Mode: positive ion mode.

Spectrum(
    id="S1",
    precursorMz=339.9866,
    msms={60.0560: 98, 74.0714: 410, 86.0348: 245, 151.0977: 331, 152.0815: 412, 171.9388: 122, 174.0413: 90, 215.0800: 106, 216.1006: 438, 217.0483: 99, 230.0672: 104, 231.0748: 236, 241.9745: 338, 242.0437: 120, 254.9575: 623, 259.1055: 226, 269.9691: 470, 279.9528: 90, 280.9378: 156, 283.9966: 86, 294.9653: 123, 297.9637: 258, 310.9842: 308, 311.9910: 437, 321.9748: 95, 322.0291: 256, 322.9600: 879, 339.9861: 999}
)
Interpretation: Mass differences fit NH3 to 322.9600, H2O to 321.9748, CO to 311.9910, CH3NO to 294.9653. Small ions: 74.0714 C2H8N3+. RT = 1.8 min

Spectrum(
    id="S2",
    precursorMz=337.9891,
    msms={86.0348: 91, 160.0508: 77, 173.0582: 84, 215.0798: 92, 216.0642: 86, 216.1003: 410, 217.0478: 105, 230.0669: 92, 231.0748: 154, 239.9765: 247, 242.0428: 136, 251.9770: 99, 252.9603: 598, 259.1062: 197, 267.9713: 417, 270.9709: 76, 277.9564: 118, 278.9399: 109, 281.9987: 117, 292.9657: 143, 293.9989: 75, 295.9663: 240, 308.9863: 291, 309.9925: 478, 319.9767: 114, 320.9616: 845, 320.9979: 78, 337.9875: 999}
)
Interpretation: Mass differences fit NH3 to 320.9616. RT = 1.8 min

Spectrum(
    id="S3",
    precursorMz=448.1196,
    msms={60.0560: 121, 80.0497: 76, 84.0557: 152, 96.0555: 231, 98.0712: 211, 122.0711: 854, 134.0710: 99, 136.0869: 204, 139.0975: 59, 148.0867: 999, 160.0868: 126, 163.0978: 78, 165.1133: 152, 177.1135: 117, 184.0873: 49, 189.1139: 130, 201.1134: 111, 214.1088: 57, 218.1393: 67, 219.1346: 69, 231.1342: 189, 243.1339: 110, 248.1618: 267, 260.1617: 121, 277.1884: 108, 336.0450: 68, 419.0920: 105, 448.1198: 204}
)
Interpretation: Likely formula C17H22BrN9O ([M+H]+, ion C17H23BrN9O+). RT = 1.8 min.
Ranked candidates for C17H22BrN9O [M+H]+: NCC1C(CNC(=O)c2cc(Br)c[nH]2)C(c2cnc(N)[nH]2)C1c1cnc(N)[nH]1 (in silico): 0.11; NCC1C(c2cnc(N)[nH]2)C(CNC(=O)c2cc(Br)c[nH]2)C1c1cnc(N)[nH]1 (in silico): 0.03; something else: 0.86
Peak assignments: 448.1198 C17H23BrN9O+ (precursor); 336.0450 C13H15BrN5O+ (C4H8N4 lost); 277.1884 C12H21N8+ (C5H2BrNO lost); 260.1617 C12H18N7+ (C5H5BrN2O lost); 248.1618 C11H18N7+ (C6H5BrN2O lost); 231.1342 C11H15N6+; 219.1346 C10H15N6+; 218.1393 C11H16N5+; 214.1088 C11H12N5+; 201.1134 C11H13N4+; 189.1139 C10H13N4+; 184.0873 C11H10N3+; 165.1133 C8H13N4+; 163.0978 C8H11N4+; 160.0868 C9H10N3+; 148.0867 C8H10N3+; 139.0975 C6H11N4+; 136.0869 C7H10N3+; 134.0710 C7H8N3+; 122.0711 C6H8N3+; 98.0712 C4H8N3+; 96.0555 C4H6N3+; 84.0557 C3H6N3+; 80.0497 C5H6N+

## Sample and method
Source given for the study: environmental samples
MS platform: Q Exactive
Study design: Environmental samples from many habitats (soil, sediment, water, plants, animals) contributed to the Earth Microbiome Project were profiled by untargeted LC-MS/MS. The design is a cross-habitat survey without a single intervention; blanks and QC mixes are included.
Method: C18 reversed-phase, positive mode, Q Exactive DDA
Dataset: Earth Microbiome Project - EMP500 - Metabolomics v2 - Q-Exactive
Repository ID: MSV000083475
